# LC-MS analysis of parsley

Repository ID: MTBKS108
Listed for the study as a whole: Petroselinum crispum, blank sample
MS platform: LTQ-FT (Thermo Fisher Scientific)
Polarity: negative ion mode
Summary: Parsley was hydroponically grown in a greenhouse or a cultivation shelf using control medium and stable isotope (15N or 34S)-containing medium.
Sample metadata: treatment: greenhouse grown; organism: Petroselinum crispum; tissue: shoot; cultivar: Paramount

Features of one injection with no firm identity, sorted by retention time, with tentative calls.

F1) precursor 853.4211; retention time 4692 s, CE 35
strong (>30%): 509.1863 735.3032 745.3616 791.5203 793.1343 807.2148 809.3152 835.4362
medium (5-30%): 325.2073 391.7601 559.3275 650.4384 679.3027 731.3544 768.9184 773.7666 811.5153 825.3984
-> Ion formula probably C43H65O17-. Much of the strong signal is not assigned to this ion.

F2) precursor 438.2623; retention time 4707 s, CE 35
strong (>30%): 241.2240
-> Ion formula probably C20H41NO7P-.

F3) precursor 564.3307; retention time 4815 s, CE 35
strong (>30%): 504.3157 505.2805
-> Ion formula probably C27H51NO9P-.

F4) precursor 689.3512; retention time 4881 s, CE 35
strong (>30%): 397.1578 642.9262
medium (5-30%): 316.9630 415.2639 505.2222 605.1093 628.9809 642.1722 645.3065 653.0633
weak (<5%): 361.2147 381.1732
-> Ion formula probably C31H58ClO14-. Another ion of the same compound would help confirm this. Much of the strong signal is not assigned to this ion.

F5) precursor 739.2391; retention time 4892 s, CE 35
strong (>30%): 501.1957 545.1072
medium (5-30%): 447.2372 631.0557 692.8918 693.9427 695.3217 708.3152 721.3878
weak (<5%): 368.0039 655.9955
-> Formula candidates: C41H39O13-, score 0.72. Top candidate: [M-H]- of C41H40O13. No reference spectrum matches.

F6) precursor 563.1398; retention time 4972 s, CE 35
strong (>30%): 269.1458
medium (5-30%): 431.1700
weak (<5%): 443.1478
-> Formula candidates: C18H33N2O14P2-, score 0.08. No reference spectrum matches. The spectrum may be mixed.

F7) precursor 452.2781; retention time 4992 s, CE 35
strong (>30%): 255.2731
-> Ion formula probably C21H43NO7P-. This scan alone may not settle the call.

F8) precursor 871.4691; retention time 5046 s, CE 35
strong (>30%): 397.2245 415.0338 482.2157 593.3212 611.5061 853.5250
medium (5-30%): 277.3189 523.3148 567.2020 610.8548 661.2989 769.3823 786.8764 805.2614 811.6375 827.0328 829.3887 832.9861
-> Ion formula probably C44H71O17-.

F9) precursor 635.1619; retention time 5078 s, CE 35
strong (>30%): 284.0751 299.0720 [C20H11O3-] 593.1599
medium (5-30%): 472.9504 503.1332 [C28H23O9-] 575.2344 588.9744 598.6747 617.2803
weak (<5%): 341.1364
-> Ion formula probably C29H31O16-. Confidence 0.81.

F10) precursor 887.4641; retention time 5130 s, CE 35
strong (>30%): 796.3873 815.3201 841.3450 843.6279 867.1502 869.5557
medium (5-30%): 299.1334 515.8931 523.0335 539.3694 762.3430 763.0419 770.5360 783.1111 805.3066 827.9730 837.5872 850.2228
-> Ion formula probably C44H71O18-. Much of the strong signal is not assigned to this ion.

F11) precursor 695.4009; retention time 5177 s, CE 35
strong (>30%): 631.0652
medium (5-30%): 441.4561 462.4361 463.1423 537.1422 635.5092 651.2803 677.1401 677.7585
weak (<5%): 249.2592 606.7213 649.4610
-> Ion formula probably C37H59O12-. Much of the strong signal is not assigned to this ion.

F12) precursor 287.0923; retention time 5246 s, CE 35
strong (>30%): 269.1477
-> Ion formula probably C16H15O5-. Another ion of the same compound would help confirm this. Much of the strong signal is not assigned to this ion.

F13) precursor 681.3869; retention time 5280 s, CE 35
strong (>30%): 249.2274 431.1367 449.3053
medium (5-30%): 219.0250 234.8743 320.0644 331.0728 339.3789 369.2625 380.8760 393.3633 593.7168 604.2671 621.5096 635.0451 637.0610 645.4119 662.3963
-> Ion formula probably C36H57O12-. This scan alone may not settle the call. Much of the strong signal is not assigned to this ion. The spectrum may be mixed.

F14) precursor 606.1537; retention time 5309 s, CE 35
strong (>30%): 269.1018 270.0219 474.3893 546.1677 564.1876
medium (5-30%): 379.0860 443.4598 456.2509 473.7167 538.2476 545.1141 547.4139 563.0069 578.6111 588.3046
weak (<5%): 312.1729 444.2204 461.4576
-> Ion formula probably C28H29O15-. What was isolated is the M+1 isotope of that ion.

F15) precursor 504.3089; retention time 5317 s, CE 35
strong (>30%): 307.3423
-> Ion formula probably C25H47NO7P-. This scan alone may not settle the call. Much of the strong signal is not assigned to this ion.
